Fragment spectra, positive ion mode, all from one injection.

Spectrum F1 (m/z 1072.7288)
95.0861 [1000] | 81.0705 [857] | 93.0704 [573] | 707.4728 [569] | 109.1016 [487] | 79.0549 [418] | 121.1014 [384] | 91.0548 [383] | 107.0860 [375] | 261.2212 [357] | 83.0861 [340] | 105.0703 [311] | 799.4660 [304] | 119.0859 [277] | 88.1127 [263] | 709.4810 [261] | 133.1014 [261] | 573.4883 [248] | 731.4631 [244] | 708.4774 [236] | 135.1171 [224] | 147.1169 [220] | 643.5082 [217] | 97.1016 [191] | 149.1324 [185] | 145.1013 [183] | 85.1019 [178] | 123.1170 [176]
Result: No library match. No confident formula. Low-mass fragments fit 147.1169 C11H15+, 145.1013 C11H13+, 135.1171 C10H15+, 133.1014 C10H13+, 123.1170 C9H15+, 121.1014 C9H13+, 119.0859 C9H11+, 109.1016 C8H13+, 107.0860 C8H11+, 105.0703 C8H9+, 97.1016 C7H13+, 95.0861 C7H11+, 93.0704 C7H9+, 91.0548 C7H7+, 88.1127 C5H14N+, 85.1019 C6H13+, 83.0861 C6H11+, 81.0705 C6H9+, 79.0549 C6H7+. Often a marker: 91.0548 (benzyl or tropylium); isomers are possible. Retention time: 11.5 min.

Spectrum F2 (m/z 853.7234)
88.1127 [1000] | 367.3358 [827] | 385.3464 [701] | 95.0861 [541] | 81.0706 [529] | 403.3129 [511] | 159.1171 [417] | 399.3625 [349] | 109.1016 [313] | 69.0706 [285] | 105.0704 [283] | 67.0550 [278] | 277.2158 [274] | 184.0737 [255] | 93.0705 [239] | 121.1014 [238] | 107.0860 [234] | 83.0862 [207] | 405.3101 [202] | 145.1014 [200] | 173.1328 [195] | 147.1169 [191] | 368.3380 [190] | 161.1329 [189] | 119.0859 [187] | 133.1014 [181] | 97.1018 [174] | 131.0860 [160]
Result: Best ion formula, uncertain: C50H97N2O8+. Another ion of the same compound would help confirm this. Retention time: 11.5 min.
Assigned peaks: 67.0550 = C5H7+; 69.0706 = C5H9+; 81.0706 = C6H9+; 83.0862 = C6H11+; 88.1127 = C5H14N+; 93.0705 = C7H9+; 95.0861 = C7H11+; 97.1018 = C7H13+; 105.0704 = C8H9+; 107.0860 = C8H11+; 109.1016 = C8H13+; 119.0859 = C9H11+; 121.1014 = C9H13+; 131.0860 = C10H11+; 133.1014 = C10H13+; 145.1014 = C11H13+; 147.1169 = C11H15+; 159.1171 = C12H15+; 161.1329 = C12H17+; 173.1328 = C13H17+; 277.2158 = C18H29O2+; 403.3129 = C28H39N2+

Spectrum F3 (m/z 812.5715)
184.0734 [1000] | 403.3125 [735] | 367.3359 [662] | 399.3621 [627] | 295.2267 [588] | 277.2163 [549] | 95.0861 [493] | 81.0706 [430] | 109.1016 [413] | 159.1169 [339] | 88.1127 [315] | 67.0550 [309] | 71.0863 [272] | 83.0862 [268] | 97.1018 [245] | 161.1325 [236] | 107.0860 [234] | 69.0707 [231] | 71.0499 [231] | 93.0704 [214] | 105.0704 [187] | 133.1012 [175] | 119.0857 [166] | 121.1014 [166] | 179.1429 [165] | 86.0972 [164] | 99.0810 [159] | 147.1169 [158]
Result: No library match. No confident formula. Low-mass fragments fit 147.1169 C11H15+, 133.1012 C10H13+, 121.1014 C9H13+, 119.0857 C9H11+, 109.1016 C8H13+, 107.0860 C8H11+, 105.0704 C8H9+, 97.1018 C7H13+, 95.0861 C7H11+, 93.0704 C7H9+, 88.1127 C5H14N+, 86.0972 C5H12N+, 83.0862 C6H11+, 81.0706 C6H9+, 71.0863 C5H11+, 69.0707 C5H9+, 67.0550 C5H7+. Retention time: 11.5 min.

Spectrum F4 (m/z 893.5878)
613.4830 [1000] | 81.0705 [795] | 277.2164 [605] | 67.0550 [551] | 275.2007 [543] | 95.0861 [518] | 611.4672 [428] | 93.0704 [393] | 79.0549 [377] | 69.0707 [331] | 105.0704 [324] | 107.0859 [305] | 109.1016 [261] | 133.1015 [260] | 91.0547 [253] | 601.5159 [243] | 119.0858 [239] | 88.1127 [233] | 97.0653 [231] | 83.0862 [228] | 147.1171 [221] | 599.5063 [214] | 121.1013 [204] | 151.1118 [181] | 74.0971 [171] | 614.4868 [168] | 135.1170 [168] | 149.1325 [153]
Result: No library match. No confident formula. Low-mass fragments fit 147.1171 C11H15+, 135.1170 C10H15+, 133.1015 C10H13+, 121.1013 C9H13+, 119.0858 C9H11+, 109.1016 C8H13+, 107.0859 C8H11+, 105.0704 C8H9+, 95.0861 C7H11+, 93.0704 C7H9+, 91.0547 C7H7+, 88.1127 C5H14N+, 83.0862 C6H11+, 81.0705 C6H9+, 79.0549 C6H7+, 74.0971 C4H12N+, 69.0707 C5H9+, 67.0550 C5H7+. Often a marker: 91.0547 (benzyl or tropylium); isomers are possible. Retention time: 11.5 min.

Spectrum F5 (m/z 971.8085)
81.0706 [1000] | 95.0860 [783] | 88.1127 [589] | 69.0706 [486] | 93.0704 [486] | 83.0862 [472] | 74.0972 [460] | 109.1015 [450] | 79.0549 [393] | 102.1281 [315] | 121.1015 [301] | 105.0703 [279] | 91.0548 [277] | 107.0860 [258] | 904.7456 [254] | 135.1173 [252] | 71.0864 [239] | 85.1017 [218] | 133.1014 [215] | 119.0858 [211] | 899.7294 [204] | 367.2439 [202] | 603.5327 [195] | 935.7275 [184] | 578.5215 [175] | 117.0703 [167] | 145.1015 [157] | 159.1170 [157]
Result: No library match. No confident formula. Low-mass fragments fit 159.1170 C12H15+, 145.1015 C11H13+, 135.1173 C10H15+, 133.1014 C10H13+, 121.1015 C9H13+, 119.0858 C9H11+, 117.0703 C9H9+, 109.1015 C8H13+, 107.0860 C8H11+, 105.0703 C8H9+, 102.1281 C6H16N+, 95.0860 C7H11+, 93.0704 C7H9+, 91.0548 C7H7+, 88.1127 C5H14N+, 85.1017 C6H13+, 83.0862 C6H11+, 81.0706 C6H9+, 79.0549 C6H7+, 74.0972 C4H12N+, 71.0864 C5H11+, 69.0706 C5H9+. Often a marker: 91.0548 (benzyl or tropylium); isomers are possible. Retention time: 11.6 min.

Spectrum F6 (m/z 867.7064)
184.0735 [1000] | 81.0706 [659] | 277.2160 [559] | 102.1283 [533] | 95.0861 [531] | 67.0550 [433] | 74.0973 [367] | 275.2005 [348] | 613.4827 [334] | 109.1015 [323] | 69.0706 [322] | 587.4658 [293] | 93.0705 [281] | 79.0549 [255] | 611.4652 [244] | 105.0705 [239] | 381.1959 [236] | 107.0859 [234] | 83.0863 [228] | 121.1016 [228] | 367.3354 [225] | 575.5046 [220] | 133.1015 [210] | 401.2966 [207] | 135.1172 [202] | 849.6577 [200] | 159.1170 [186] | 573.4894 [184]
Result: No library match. No confident formula. Low-mass fragments fit 159.1170 C12H15+, 135.1172 C10H15+, 133.1015 C10H13+, 121.1016 C9H13+, 109.1015 C8H13+, 107.0859 C8H11+, 105.0705 C8H9+, 102.1283 C6H16N+, 95.0861 C7H11+, 93.0705 C7H9+, 83.0863 C6H11+, 81.0706 C6H9+, 79.0549 C6H7+, 74.0973 C4H12N+, 69.0706 C5H9+, 67.0550 C5H7+. Retention time: 11.5 min.

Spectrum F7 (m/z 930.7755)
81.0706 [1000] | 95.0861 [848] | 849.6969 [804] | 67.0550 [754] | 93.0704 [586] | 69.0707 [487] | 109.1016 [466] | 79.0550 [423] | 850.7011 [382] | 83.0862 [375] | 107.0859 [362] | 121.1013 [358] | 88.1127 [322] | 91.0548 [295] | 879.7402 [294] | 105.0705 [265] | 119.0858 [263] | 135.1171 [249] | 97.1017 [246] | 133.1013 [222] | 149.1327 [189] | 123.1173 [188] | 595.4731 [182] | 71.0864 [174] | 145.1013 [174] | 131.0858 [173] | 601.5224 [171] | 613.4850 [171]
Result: Best ion formula, uncertain: C57H104NO8+. Retention time: 11.5 min.
Assigned peaks: 67.0550 = C5H7+; 69.0707 = C5H9+; 71.0864 = C5H11+; 79.0550 = C6H7+; 81.0706 = C6H9+; 83.0862 = C6H11+; 91.0548 = C7H7+; 93.0704 = C7H9+; 95.0861 = C7H11+; 97.1017 = C7H13+; 105.0705 = C8H9+; 107.0859 = C8H11+; 109.1016 = C8H13+; 119.0858 = C9H11+; 121.1013 = C9H13+; 123.1173 = C9H15+; 131.0858 = C10H11+; 133.1013 = C10H13+; 135.1171 = C10H15+; 145.1013 = C11H13+; 149.1327 = C11H17+; 601.5224 = C39H69O4+; 613.4850 = C39H65O5+; 849.6969 = C55H93O6+ (C2H11NO2 lost); 879.7402 = C56H97NO6+•

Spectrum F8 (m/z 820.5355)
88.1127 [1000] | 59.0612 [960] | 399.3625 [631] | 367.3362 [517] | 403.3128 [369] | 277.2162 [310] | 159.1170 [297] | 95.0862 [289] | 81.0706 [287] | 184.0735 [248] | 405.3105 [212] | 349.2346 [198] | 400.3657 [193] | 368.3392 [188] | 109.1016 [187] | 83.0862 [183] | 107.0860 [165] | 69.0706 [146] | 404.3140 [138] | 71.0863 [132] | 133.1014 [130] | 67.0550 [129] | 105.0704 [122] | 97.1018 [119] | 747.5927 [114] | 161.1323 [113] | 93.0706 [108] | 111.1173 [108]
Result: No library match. No confident formula. Low-mass fragments fit 159.1170 C12H15+, 133.1014 C10H13+, 111.1173 C8H15+, 109.1016 C8H13+, 107.0860 C8H11+, 105.0704 C8H9+, 97.1018 C7H13+, 95.0862 C7H11+, 93.0706 C7H9+, 88.1127 C5H14N+, 83.0862 C6H11+, 81.0706 C6H9+, 71.0863 C5H11+, 69.0706 C5H9+, 67.0550 C5H7+, 59.0612 C2H7N2+. Retention time: 11.5 min.

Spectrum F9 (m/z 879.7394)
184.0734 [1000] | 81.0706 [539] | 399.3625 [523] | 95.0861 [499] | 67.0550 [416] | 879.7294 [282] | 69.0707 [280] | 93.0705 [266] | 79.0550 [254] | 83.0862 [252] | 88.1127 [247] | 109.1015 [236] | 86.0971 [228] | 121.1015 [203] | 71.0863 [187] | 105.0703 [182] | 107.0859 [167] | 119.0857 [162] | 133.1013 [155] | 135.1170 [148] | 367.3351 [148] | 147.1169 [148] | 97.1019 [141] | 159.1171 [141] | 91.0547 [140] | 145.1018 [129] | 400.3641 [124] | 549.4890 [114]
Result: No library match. No confident formula. Low-mass fragments fit 159.1171 C12H15+, 147.1169 C11H15+, 145.1018 C11H13+, 135.1170 C10H15+, 133.1013 C10H13+, 121.1015 C9H13+, 119.0857 C9H11+, 109.1015 C8H13+, 107.0859 C8H11+, 105.0703 C8H9+, 97.1019 C7H13+, 95.0861 C7H11+, 93.0705 C7H9+, 91.0547 C7H7+, 88.1127 C5H14N+, 86.0971 C5H12N+, 83.0862 C6H11+, 81.0706 C6H9+, 79.0550 C6H7+, 71.0863 C5H11+, 69.0707 C5H9+, 67.0550 C5H7+. Retention time: 11.5 min.

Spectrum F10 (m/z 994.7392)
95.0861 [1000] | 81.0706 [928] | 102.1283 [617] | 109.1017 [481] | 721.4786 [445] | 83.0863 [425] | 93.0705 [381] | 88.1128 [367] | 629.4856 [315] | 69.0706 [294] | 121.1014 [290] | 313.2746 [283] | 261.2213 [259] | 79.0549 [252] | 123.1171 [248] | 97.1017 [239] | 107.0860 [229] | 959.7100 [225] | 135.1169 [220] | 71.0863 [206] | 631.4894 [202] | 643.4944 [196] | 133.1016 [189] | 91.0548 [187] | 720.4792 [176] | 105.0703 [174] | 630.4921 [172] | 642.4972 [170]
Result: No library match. No confident formula. Neutral losses: H2O + NH3 to 959.7100. Low-mass fragments fit 135.1169 C10H15+, 133.1016 C10H13+, 123.1171 C9H15+, 121.1014 C9H13+, 109.1017 C8H13+, 107.0860 C8H11+, 105.0703 C8H9+, 102.1283 C6H16N+, 97.1017 C7H13+, 95.0861 C7H11+, 93.0705 C7H9+, 91.0548 C7H7+, 88.1128 C5H14N+, 83.0863 C6H11+, 81.0706 C6H9+, 79.0549 C6H7+, 71.0863 C5H11+, 69.0706 C5H9+. Often a marker: 91.0548 (benzyl or tropylium); isomers are possible. Retention time: 11.5 min.

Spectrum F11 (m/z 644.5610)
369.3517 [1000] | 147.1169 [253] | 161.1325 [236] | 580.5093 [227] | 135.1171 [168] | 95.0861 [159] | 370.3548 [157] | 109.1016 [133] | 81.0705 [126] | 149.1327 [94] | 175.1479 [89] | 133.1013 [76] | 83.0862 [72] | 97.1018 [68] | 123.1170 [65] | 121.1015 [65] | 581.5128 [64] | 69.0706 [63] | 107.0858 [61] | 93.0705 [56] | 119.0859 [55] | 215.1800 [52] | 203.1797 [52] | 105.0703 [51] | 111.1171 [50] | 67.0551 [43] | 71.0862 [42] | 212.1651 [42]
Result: Best ion formula, uncertain: C41H74NO4+. Class: Steroids and steroid derivatives. Retention time: 11.5 min.
Assigned peaks: 67.0551 = C5H7+; 69.0706 = C5H9+; 71.0862 = C5H11+; 81.0705 = C6H9+; 83.0862 = C6H11+; 93.0705 = C7H9+; 95.0861 = C7H11+; 97.1018 = C7H13+; 105.0703 = C8H9+; 107.0858 = C8H11+; 109.1016 = C8H13+; 111.1171 = C8H15+; 119.0859 = C9H11+; 121.1015 = C9H13+; 123.1170 = C9H15+; 133.1013 = C10H13+; 135.1171 = C10H15+; 147.1169 = C11H15+; 149.1327 = C11H17+; 161.1325 = C12H17+; 175.1479 = C13H19+; 203.1797 = C15H23+; 212.1651 = C12H22NO2+; 215.1800 = C16H23+; 369.3517 = C27H45+; 580.5093 = C39H66NO2+ (C2H8O2 lost)

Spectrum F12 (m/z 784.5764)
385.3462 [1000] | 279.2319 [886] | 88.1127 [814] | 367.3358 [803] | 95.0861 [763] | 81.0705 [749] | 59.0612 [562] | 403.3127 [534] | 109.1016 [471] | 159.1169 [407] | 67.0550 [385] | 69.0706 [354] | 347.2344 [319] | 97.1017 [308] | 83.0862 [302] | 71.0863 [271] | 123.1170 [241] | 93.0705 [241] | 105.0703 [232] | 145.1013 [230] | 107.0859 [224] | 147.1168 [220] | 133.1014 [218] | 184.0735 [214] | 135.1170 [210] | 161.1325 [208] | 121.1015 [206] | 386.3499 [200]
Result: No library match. No confident formula. Low-mass fragments fit 145.1013 C11H13+, 135.1170 C10H15+, 133.1014 C10H13+, 123.1170 C9H15+, 121.1015 C9H13+, 109.1016 C8H13+, 107.0859 C8H11+, 105.0703 C8H9+, 97.1017 C7H13+, 95.0861 C7H11+, 93.0705 C7H9+, 88.1127 C5H14N+, 83.0862 C6H11+, 81.0705 C6H9+, 71.0863 C5H11+, 69.0706 C5H9+, 67.0550 C5H7+, 59.0612 C2H7N2+. Retention time: 11.5 min.

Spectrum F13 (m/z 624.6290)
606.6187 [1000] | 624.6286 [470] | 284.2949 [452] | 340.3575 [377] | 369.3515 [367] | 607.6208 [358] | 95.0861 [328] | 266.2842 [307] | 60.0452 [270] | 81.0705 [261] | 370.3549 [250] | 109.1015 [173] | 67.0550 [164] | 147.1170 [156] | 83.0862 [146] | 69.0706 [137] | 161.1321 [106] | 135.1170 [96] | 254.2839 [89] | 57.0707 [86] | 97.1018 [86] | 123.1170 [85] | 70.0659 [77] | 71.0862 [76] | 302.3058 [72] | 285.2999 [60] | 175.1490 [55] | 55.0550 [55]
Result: Probably Cer 40:0;O2, C40H81NO3, as [M+H]+. Retention time: 11.6 min.
Assigned peaks: 55.0550 = C4H7+; 57.0707 = C4H9+; 60.0452 = C2H6NO+; 67.0550 = C5H7+; 69.0706 = C5H9+; 70.0659 = C4H8N+; 71.0862 = C5H11+; 81.0705 = C6H9+; 83.0862 = C6H11+; 95.0861 = C7H11+; 97.1018 = C7H13+; 109.1015 = C8H13+; 123.1170 = C9H15+; 135.1170 = C10H15+; 147.1170 = C11H15+; 161.1321 = C12H17+; 175.1490 = C13H19+; 254.2839 = C17H36N+; 266.2842 = C18H36N+; 284.2949 = C18H38NO+; 302.3058 = C18H40NO2+; 340.3575 = C22H46NO+; 606.6187 = C40H80NO2+ (H2O lost); 624.6286 = C40H82NO3+ (precursor)

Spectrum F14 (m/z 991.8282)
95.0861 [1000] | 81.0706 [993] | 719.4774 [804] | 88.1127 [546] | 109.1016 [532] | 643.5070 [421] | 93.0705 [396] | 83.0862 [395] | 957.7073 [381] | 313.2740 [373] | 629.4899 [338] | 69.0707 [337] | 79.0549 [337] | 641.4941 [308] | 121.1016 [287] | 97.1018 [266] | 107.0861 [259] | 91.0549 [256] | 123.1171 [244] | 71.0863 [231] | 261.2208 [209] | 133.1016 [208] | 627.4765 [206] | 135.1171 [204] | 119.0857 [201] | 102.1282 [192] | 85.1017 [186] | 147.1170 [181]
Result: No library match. No confident formula. Low-mass fragments fit 147.1170 C11H15+, 135.1171 C10H15+, 133.1016 C10H13+, 123.1171 C9H15+, 121.1016 C9H13+, 119.0857 C9H11+, 109.1016 C8H13+, 107.0861 C8H11+, 102.1282 C6H16N+, 97.1018 C7H13+, 95.0861 C7H11+, 93.0705 C7H9+, 91.0549 C7H7+, 88.1127 C5H14N+, 85.1017 C6H13+, 83.0862 C6H11+, 81.0706 C6H9+, 79.0549 C6H7+, 71.0863 C5H11+, 69.0707 C5H9+. Often a marker: 91.0549 (benzyl or tropylium); isomers are possible. Retention time: 11.6 min.

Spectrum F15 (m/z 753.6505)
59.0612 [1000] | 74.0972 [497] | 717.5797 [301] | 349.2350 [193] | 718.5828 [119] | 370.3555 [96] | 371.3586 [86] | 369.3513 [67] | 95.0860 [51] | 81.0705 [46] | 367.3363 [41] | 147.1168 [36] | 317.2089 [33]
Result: Best ion formula, uncertain: C48H85N2O4+. Another ion of the same compound would help confirm this. Retention time: 11.5 min.
Assigned peaks: 59.0612 = C2H7N2+; 74.0972 = C4H12N+; 81.0705 = C6H9+; 95.0860 = C7H11+; 367.3363 = C27H43+

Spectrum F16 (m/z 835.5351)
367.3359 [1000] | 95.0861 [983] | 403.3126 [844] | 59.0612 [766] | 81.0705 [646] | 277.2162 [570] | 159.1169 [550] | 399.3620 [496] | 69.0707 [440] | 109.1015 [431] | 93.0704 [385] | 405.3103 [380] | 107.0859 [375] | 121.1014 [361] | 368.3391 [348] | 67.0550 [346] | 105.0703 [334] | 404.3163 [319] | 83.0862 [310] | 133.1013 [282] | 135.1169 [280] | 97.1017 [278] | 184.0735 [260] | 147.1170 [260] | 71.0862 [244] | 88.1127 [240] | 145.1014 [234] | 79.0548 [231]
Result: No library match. No confident formula. Low-mass fragments fit 147.1170 C11H15+, 145.1014 C11H13+, 135.1169 C10H15+, 133.1013 C10H13+, 121.1014 C9H13+, 109.1015 C8H13+, 107.0859 C8H11+, 105.0703 C8H9+, 97.1017 C7H13+, 95.0861 C7H11+, 93.0704 C7H9+, 88.1127 C5H14N+, 83.0862 C6H11+, 81.0705 C6H9+, 79.0548 C6H7+, 71.0862 C5H11+, 69.0707 C5H9+, 67.0550 C5H7+, 59.0612 C2H7N2+. Retention time: 11.5 min.

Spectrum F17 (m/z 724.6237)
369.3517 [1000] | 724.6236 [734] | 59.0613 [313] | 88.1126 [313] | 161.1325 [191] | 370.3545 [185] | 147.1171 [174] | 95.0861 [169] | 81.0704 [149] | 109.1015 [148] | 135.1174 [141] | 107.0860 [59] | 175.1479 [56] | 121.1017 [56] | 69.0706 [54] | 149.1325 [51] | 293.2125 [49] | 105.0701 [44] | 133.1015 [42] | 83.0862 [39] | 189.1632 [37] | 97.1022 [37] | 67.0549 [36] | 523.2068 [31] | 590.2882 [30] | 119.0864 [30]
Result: Best ion formula, uncertain: C47H82NO4+. Class: Steroids and steroid derivatives. Retention time: 11.5 min.
Assigned peaks: 69.0706 = C5H9+; 81.0704 = C6H9+; 95.0861 = C7H11+; 105.0701 = C8H9+; 107.0860 = C8H11+; 109.1015 = C8H13+; 121.1017 = C9H13+; 133.1015 = C10H13+; 135.1174 = C10H15+; 147.1171 = C11H15+; 149.1325 = C11H17+; 161.1325 = C12H17+; 175.1479 = C13H19+; 293.2125 = C18H29O3+; 369.3517 = C27H45+; 724.6236 = C47H82NO4+ (precursor)

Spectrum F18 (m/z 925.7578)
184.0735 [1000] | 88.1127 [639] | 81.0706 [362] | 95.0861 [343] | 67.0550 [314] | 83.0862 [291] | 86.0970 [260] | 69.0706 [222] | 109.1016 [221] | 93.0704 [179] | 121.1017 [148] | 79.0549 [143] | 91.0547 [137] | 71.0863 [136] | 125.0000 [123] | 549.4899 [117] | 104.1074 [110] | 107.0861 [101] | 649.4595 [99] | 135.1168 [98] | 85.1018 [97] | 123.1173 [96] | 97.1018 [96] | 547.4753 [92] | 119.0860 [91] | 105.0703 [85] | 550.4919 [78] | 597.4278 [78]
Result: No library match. No confident formula. Low-mass fragments fit 123.1173 C9H15+, 121.1017 C9H13+, 119.0860 C9H11+, 109.1016 C8H13+, 107.0861 C8H11+, 105.0703 C8H9+, 104.1074 C5H14NO+, 97.1018 C7H13+, 95.0861 C7H11+, 93.0704 C7H9+, 91.0547 C7H7+, 88.1127 C5H14N+, 86.0970 C5H12N+, 85.1018 C6H13+, 83.0862 C6H11+, 81.0706 C6H9+, 79.0549 C6H7+, 71.0863 C5H11+, 69.0706 C5H9+, 67.0550 C5H7+. Retention time: 11.5 min.

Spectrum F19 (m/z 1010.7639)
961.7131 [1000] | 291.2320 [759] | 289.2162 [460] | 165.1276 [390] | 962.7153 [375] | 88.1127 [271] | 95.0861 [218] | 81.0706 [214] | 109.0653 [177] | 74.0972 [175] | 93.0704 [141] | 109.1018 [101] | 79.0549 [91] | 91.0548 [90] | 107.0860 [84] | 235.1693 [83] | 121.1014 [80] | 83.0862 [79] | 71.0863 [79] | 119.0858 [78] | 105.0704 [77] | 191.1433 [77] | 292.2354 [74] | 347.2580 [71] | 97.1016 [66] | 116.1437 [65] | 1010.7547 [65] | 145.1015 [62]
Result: Best ion formula, uncertain: C61H104NO10+. Retention time: 11.6 min.
Assigned peaks: 71.0863 = C5H11+; 79.0549 = C6H7+; 81.0706 = C6H9+; 83.0862 = C6H11+; 91.0548 = C7H7+; 93.0704 = C7H9+; 95.0861 = C7H11+; 97.1016 = C7H13+; 105.0704 = C8H9+; 107.0860 = C8H11+; 109.0653 = C7H9O+; 109.1018 = C8H13+; 119.0858 = C9H11+; 121.1014 = C9H13+; 145.1015 = C11H13+; 165.1276 = C11H17O+; 191.1433 = C13H19O+; 235.1693 = C15H23O2+; 289.2162 = C19H29O2+; 291.2320 = C19H31O2+; 347.2580 = C22H35O3+; 961.7131 = C60H97O9+ (CH7NO lost)

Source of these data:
Organism or sample type: Homo sapiens
Run details: extract: chloroform/methanol (2:1); material: plasma
Data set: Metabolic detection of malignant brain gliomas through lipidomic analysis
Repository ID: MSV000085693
